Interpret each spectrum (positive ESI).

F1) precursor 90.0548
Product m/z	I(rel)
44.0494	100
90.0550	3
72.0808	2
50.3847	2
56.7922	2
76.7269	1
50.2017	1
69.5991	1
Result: Tentatively Alanine, CC(N)C(=O)O (C3H7NO2, [M+H]+). Retention 18.8 min. Collision energy 50.
Peaks:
- 44.0494 = C2H6N+ loss of CH2O2
- 90.0550 = C3H8NO2+ (precursor)
Chance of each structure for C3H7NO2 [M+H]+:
- Alanine, CC(N)C(=O)O (0.51)
- Sarcosine, CNCC(=O)O (0.13)
- something else (0.36)

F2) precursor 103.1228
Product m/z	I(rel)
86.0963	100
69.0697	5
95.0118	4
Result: Ion C5H15N2+, likely [M+H]+ of C5H14N2; structure open. Retention 18.8 min. Collision energy 50.
Peaks:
- 86.0963 = C5H12N+ loss of NH3
Chance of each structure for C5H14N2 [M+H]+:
- Cadaverine, NCCCCCN (0.37)
- Dimethylaminopropylamine, CN(C)CCCN (0.07)
- N'-methyl-N'-propan-2-ylmethanediamine, CC(C)N(C)CN (0.04)
- something else (0.52)

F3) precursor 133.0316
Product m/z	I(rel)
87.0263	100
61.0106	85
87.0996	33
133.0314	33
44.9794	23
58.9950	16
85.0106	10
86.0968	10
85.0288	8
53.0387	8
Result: Ion C5H9O2S+, likely [M+H]+ of C5H8O2S; structure open. The spectrum may be mixed. Retention 18.8 min. Collision energy 50.
Peaks:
- 44.9794 = CHS+ loss of C4H8O2
- 53.0387 = C4H5+ loss of CH4O2S
- 58.9950 = C2H3S+ loss of C3H6O2
- 61.0106 = C2H5S+ loss of C3H4O2
- 85.0106 = C4H5S+ loss of CH4O2
- 85.0288 = C4H5O2+ loss of CH4S
- 87.0263 = C4H7S+ loss of CH2O2
- 133.0314 = C5H9O2S+ (precursor)
Chance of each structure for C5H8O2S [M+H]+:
- 3-methylsulfanyloxolan-2-one, CSC1CCOC1=O (0.19)
- something else (0.81)

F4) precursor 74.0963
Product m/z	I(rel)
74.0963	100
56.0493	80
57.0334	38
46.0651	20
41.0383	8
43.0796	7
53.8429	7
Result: Best ion formula, uncertain: C4H12N+. The spectrum may be mixed. Retention 18.8 min. Collision energy 50.

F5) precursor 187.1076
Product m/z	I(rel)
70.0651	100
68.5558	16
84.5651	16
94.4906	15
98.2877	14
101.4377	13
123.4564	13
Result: Ion C8H15N2O3+, likely [M+H]+ of C8H14N2O3; structure open. This scan alone may not settle the call. Retention 18.8 min. Collision energy 50.
Peaks:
- 70.0651 = C4H8N+
Chance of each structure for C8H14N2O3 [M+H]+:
- Alanyl-proline, CC(N)C(=O)N1CCCC1C(=O)O (0.14)
- Methyl prolylglycinate, COC(=O)CNC(=O)C1CCCN1 (0.08)
- something else (0.78)

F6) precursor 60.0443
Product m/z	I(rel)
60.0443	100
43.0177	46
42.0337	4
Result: Ion formula C2H6NO+; adduct and structure open. Likely class: Carboximidic acids and derivatives. Possibly formed in the source. Retention 18.8 min. Collision energy 50.
Peaks:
- 42.0337 = C2H4N+ loss of H2O
- 43.0177 = C2H3O+ loss of NH3
- 60.0443 = C2H6NO+ (precursor)

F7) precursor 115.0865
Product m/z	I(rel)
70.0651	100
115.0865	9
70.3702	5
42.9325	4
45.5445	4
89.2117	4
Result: Ion C5H11N2O+, likely [M+H]+ of C5H10N2O; structure open. This scan alone may not settle the call. Retention 18.8 min. Collision energy 50.
Peaks:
- 70.0651 = C4H8N+ loss of CH3NO
- 115.0865 = C5H11N2O+ (precursor)
Chance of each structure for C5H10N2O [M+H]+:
- prolinamide, NC(=O)C1CCCN1 (0.29)
- 3-aminopiperidin-2-one, NC1CCCNC1=O (0.03)
- something else (0.68)

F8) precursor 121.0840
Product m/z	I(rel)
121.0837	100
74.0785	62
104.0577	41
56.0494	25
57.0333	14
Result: Ion formula C8H10N+; adduct and structure open. What was isolated is the M+1 isotope of that ion. The spectrum may be mixed. Retention 18.8 min. Collision energy 50.

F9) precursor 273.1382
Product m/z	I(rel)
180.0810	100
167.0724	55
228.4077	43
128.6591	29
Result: Best ion formula, uncertain: C19H17N2+. Retention 18.8 min. Collision energy 50.
Peaks:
- 167.0724 = C12H9N+•
- 180.0810 = C13H10N+ loss of C6H7N

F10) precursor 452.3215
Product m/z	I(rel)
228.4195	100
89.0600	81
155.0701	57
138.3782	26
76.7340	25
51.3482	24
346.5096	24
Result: Ion formula C22H46NO8+; adduct and structure open. This scan alone may not settle the call. Some main peaks are unassigned, so the spectrum may be mixed. Retention 18.8 min. Collision energy 50.

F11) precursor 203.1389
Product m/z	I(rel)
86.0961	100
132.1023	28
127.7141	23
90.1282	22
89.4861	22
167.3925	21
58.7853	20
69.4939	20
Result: Ion C9H19N2O3+, likely [M+H]+ of C9H18N2O3; structure open. Retention 18.8 min. Collision energy 50.
Peaks:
- 86.0961 = C5H12N+
- 132.1023 = C6H14NO2+ loss of C3H5NO
Chance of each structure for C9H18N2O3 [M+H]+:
- Ala-Leu, CC(C)CC(NC(=O)C(C)N)C(=O)O (0.37)
- Ala-Ile, CCC(C)C(NC(=O)C(C)N)C(=O)O (0.05)
- Leu-ala, CC(C)CC(N)C(=O)NC(C)C(=O)O (0.05)
- something else (0.53)

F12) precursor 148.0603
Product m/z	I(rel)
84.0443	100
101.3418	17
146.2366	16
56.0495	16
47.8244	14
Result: Likely glutamic acid, NC(CCC(=O)O)C(=O)O or a close isomer (C5H9NO4, [M+H]+). Retention 18.8 min. Collision energy 50.
Peaks:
- 56.0495 = C3H6N+ loss of C2H4O4
- 84.0443 = C4H6NO+ loss of CH2O2 + H2O
Chance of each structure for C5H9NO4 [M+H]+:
- glutamic acid, NC(CCC(=O)O)C(=O)O (0.46)
- something else (0.54)

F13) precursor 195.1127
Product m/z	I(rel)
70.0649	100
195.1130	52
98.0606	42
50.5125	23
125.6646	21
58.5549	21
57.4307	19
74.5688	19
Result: Ion C10H15N2O2+, likely [M+H]+ of C10H14N2O2; structure open. Retention 18.8 min. Collision energy 50.
Peaks:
- 70.0649 = C4H8N+
- 98.0606 = C5H8NO+ loss of C5H7NO
- 195.1130 = C10H15N2O2+ (precursor)
Chance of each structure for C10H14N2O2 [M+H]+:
- O=C1C2CCCN2C(=O)C2CCCN12 (0.58)
- something else (0.42)

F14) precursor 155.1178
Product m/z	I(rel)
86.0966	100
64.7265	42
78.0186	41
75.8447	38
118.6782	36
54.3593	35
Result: Ion formula C8H15N2O+; adduct and structure open. This scan alone may not settle the call. Some main peaks are unassigned, so the spectrum may be mixed. Retention 18.8 min. Collision energy 50.

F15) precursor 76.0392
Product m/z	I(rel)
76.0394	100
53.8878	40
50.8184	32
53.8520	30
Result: Best ion formula, uncertain: C2H6NO2+. This scan alone may not settle the call. Some main peaks are unassigned, so the spectrum may be mixed. Retention 18.9 min. Collision energy 50.

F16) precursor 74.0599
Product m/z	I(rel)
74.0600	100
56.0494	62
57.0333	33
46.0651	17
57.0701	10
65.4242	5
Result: Ion C3H8NO+, likely [M+H]+ of C3H7NO; structure open. Retention 18.9 min. Collision energy 50.
Peaks:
- 46.0651 = C2H8N+ loss of CO
- 56.0494 = C3H6N+ loss of H2O
- 57.0333 = C3H5O+ loss of NH3
- 74.0600 = C3H8NO+ (precursor)
Chance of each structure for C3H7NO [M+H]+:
- Aminoacetone, CC(=O)CN (0.39)
- Propanamide, CCC(N)=O (0.09)
- 2-aminoprop-2-en-1-ol, C=C(N)CO (0.03)
- something else (0.49)

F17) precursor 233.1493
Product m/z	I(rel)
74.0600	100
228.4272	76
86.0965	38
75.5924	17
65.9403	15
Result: Ion formula C10H21N2O4+; adduct and structure open. Retention 18.9 min. Collision energy 50.
Peaks:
- 74.0600 = C3H8NO+
- 86.0965 = C5H12N+
Chance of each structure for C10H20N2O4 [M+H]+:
- CNC(C(=O)NC(C(=O)O)C(C)O)C(C)C (in silico) (0.06)
- 2-[(3-amino-2-hydroxybutanoyl)amino]-4-methylpentanoic acid, CC(C)CC(NC(=O)C(O)C(C)N)C(=O)O (0.04)
- Threonylleucine, CC(C)CC(NC(=O)C(N)C(C)O)C(=O)O (0.03)
- something else (0.87)

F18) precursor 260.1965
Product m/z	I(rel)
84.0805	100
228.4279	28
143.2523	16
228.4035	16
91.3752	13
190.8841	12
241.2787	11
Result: Best ion formula, uncertain: C12H26N3O3+. Retention 18.9 min. Collision energy 50.
Peaks:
- 84.0805 = C5H10N+

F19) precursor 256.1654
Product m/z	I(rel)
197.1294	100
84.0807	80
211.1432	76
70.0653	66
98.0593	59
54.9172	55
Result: Ion formula C12H22N3O3+; adduct and structure open. This scan alone may not settle the call. Retention 18.9 min. Collision energy 50.
Peaks:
- 70.0653 = C4H8N+
- 84.0807 = C5H10N+
- 98.0593 = C5H8NO+
- 211.1432 = C11H19N2O2+ loss of CH3NO

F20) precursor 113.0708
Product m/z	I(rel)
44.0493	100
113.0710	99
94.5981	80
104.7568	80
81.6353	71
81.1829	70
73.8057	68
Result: Ion formula C5H9N2O+; adduct and structure open. This scan alone may not settle the call. Some main peaks are unassigned, so the spectrum may be mixed. Retention 18.9 min. Collision energy 50.

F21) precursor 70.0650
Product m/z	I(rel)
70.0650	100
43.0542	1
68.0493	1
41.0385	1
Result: Ion formula C4H8N+; adduct and structure open. Retention 18.9 min. Collision energy 50.
Peaks:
- 41.0385 = C3H5+ loss of CH3N
- 43.0542 = C3H7+ loss of HCN
- 70.0650 = C4H8N+ (precursor)

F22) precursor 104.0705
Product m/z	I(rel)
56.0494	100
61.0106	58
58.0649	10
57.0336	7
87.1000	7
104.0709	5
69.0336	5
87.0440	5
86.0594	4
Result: Ion C4H10NO2+, likely [M+H]+ of C4H9NO2; structure open. Retention 18.9 min. Collision energy 50.
Peaks:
- 56.0494 = C3H6N+ loss of CH4O2
- 57.0336 = C3H5O+ loss of CH5NO
- 58.0649 = C3H8N+ loss of CH2O2
- 69.0336 = C4H5O+ loss of H2O + NH3
- 87.0440 = C4H7O2+ loss of NH3
- 104.0709 = C4H10NO2+ (precursor)
Chance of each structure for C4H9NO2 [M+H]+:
- (3-aminooxetan-3-yl)methanol, NC1(CO)COC1 (0.11)
- something else (0.89)

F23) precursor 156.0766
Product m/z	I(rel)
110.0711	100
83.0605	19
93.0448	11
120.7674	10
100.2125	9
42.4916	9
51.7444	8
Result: Likely histidine, NC(Cc1c[nH]cn1)C(=O)O (C6H9N3O2, [M+H]+). Retention 18.9 min. Collision energy 50.
Peaks:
- 83.0605 = C4H7N2+ (*Cc1c[nH]cn1)
- 93.0448 = C5H5N2+ loss of CH5NO2
- 110.0711 = C5H8N3+ histidine immonium
Chance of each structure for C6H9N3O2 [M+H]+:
- histidine, NC(Cc1c[nH]cn1)C(=O)O (0.78)
- something else (0.22)

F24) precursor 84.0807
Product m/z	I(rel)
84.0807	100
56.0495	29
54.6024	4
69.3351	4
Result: Ion formula C5H10N+; adduct and structure open. This scan alone may not settle the call. Retention 18.9 min. Collision energy 50.
Peaks:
- 56.0495 = C3H6N+ loss of C2H4
- 84.0807 = C5H10N+ (precursor)

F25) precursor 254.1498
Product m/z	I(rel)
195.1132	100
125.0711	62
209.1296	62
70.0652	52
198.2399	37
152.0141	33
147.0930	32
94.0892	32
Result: Ion formula C12H20N3O3+; adduct and structure open. Likely class: Carboxylic acids and derivatives. This scan alone may not settle the call. The spectrum may be mixed. Retention 18.9 min. Collision energy 50.
Peaks:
- 70.0652 = C4H8N+
- 125.0711 = C6H9N2O+
- 195.1132 = C10H15N2O2+ loss of C2H5NO

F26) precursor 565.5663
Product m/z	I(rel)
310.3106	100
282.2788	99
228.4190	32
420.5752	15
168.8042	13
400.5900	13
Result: Ion formula C36H73N2O2+; adduct and structure open. Retention 18.9 min. Collision energy 50.
Peaks:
- 282.2788 = C18H36NO+
- 310.3106 = C20H40NO+
Chance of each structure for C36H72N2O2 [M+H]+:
- N-[2-(hexadecanoylamino)ethyl]octadecanamide, CCCCCCCCCCCCCCCCCC(=O)NCCNC(=O)CCCCCCCCCCCCCCC (0.37)
- N-[4-(hexadecanoylamino)butyl]hexadecanamide, CCCCCCCCCCCCCCCC(=O)NCCCCNC(=O)CCCCCCCCCCCCCCC (0.03)
- something else (0.60)

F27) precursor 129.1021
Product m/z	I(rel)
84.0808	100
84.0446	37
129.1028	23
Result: Ion C6H13N2O+, likely [M+H]+ of C6H12N2O; structure open. Retention 18.9 min. Collision energy 50.
Peaks:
- 84.0446 = C4H6NO+ loss of C2H7N
- 84.0808 = C5H10N+ loss of CH3NO
- 129.1028 = C6H13N2O+ (precursor)

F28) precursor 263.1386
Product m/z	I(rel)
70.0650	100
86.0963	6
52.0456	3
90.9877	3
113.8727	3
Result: Best ion formula, uncertain: C14H19N2O3+. Retention 18.9 min. Collision energy 50.
Peaks:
- 70.0650 = C4H8N+
- 86.0963 = C5H12N+
Chance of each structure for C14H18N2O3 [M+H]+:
- Prolylyphenylalanine, O=C(O)C(Cc1ccccc1)NC(=O)C1CCCN1 (0.28)
- something else (0.72)

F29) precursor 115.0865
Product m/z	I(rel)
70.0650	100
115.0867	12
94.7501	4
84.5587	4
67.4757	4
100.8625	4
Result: Ion formula C5H11N2O+; adduct and structure open. This scan alone may not settle the call. Retention 18.9 min. Collision energy 50.
Peaks:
- 70.0650 = C4H8N+ loss of CH3NO
- 115.0867 = C5H11N2O+ (precursor)
Chance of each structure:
- Ornithine, NCCCC(N)C(=O)O as [M+H-H2O]+ (0.30)
- prolinamide, NC(=O)C1CCCN1 as [M+H]+ (0.06)
- 3-aminopiperidin-2-one, NC1CCCNC1=O as [M+H]+ (0.04)
- something else (0.60)

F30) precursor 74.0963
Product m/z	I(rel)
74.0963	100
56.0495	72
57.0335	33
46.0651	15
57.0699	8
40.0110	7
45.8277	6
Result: Ion C4H12N+, likely [M+H]+ of C4H11N; structure open. The spectrum may be mixed. Retention 18.9 min. Collision energy 50.

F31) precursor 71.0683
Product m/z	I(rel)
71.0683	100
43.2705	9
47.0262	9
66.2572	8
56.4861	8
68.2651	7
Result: Ion formula C4H8N+; adduct and structure open. What was isolated is the M+1 isotope of that ion. Retention 18.9 min. Collision energy 50.

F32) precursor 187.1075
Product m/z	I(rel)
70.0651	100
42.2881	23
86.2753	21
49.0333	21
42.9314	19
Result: Ion C8H15N2O3+, likely [M+H]+ of C8H14N2O3; structure open. Retention 18.9 min. Collision energy 50.
Peaks:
- 70.0651 = C4H8N+
Chance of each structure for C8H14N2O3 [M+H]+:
- Alanyl-proline, CC(N)C(=O)N1CCCC1C(=O)O (0.35)
- Methyl prolylglycinate, COC(=O)CNC(=O)C1CCCN1 (0.04)
- something else (0.61)

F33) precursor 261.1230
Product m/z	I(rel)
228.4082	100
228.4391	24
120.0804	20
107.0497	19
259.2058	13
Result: Best ion formula, uncertain: C14H17N2O3+. Some main peaks are unassigned, so the spectrum may be mixed. Retention 18.9 min. Collision energy 50.

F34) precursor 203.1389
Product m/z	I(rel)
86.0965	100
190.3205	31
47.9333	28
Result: Ion formula C9H19N2O3+; adduct and structure open. This scan alone may not settle the call. Retention 18.9 min. Collision energy 50.
Peaks:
- 86.0965 = C5H12N+
Chance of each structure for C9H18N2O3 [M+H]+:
- Ala-Leu, CC(C)CC(NC(=O)C(C)N)C(=O)O (0.17)
- Leu-ala, CC(C)CC(N)C(=O)NC(C)C(=O)O (0.03)
- Ala-Ile, CCC(C)C(NC(=O)C(C)N)C(=O)O (0.03)
- something else (0.77)

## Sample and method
Organism: Escherichia coli
MS platform: Thermo Orbitrap Exploris 240
Strain: clinical isolate
Material: culture supernatant
Time: 4 h
Dose: 4x MIC
Project: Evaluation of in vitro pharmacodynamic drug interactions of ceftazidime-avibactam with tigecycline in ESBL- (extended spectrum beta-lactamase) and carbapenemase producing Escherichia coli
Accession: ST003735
